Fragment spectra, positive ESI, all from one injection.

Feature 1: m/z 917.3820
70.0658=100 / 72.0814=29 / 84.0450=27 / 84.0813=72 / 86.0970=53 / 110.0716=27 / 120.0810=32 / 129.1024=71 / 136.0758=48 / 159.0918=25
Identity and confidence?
Small ions: 159.0918 C10H11N2+, 136.0758 C8H10NO+, 120.0810 C8H10N+, 110.0716 C5H8N3+. Observed at 24.5 min.

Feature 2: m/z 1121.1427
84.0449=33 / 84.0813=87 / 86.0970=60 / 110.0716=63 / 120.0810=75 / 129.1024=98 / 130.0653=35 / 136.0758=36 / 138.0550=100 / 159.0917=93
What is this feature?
Small ions: 159.0917 C10H11N2+, 138.0550 C7H8NO2+, 136.0758 C8H10NO+, 130.0653 C9H8N+, 120.0810 C8H10N+, 110.0716 C5H8N3+, 86.0970 C5H12N+. Observed at 25.1 min.

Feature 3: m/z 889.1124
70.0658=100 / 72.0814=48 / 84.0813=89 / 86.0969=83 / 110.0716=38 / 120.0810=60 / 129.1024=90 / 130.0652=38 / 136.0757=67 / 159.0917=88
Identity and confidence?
Small ions: 159.0917 C10H11N2+, 136.0757 C8H10NO+, 130.0652 C9H8N+, 120.0810 C8H10N+, 110.0716 C5H8N3+, 86.0969 C5H12N+, 84.0813 C5H10N+. Observed at 23.8 min.

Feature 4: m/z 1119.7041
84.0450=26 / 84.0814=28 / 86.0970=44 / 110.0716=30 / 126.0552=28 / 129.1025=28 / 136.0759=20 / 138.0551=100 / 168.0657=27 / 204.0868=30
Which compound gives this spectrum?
Small ions: 168.0657 C8H10NO3+, 138.0551 C7H8NO2+, 136.0759 C8H10NO+, 126.0552 C6H8NO2+, 110.0716 C5H8N3+. Observed at 24.8 min.

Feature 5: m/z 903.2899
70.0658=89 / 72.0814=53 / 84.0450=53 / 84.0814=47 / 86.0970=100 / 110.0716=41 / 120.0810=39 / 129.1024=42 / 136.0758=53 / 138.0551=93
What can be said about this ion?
Small ions: 138.0551 C7H8NO2+, 136.0758 C8H10NO+, 120.0810 C8H10N+, 110.0716 C5H8N3+. Observed at 26.2 min.

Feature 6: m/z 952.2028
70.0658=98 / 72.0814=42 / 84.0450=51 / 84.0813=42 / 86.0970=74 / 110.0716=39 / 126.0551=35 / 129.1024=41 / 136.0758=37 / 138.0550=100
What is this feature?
Small ions: 138.0550 C7H8NO2+, 136.0758 C8H10NO+, 126.0551 C6H8NO2+, 110.0716 C5H8N3+, 86.0970 C5H12N+. Observed at 25.5 min.

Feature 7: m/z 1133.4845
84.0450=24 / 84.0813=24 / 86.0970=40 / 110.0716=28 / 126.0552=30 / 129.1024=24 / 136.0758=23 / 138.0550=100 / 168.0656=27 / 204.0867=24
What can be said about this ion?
Small ions: 168.0656 C8H10NO3+, 138.0550 C7H8NO2+, 136.0758 C8H10NO+, 126.0552 C6H8NO2+, 110.0716 C5H8N3+. Observed at 26.4 min.

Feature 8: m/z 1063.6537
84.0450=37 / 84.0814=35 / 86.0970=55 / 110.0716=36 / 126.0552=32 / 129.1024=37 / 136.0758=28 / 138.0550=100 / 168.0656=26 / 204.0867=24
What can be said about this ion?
Small ions: 168.0656 C8H10NO3+, 138.0550 C7H8NO2+, 136.0758 C8H10NO+, 126.0552 C6H8NO2+, 110.0716 C5H8N3+. Observed at 25.6 min.

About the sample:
Species: Vipera
Instrument: Q Exactive HF
Preparation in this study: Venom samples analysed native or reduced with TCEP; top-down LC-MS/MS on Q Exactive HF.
Sample: treatment: reduced with TCEP; material: venom
Dataset: Top-down venomics of 12 turkish viper species
Accession: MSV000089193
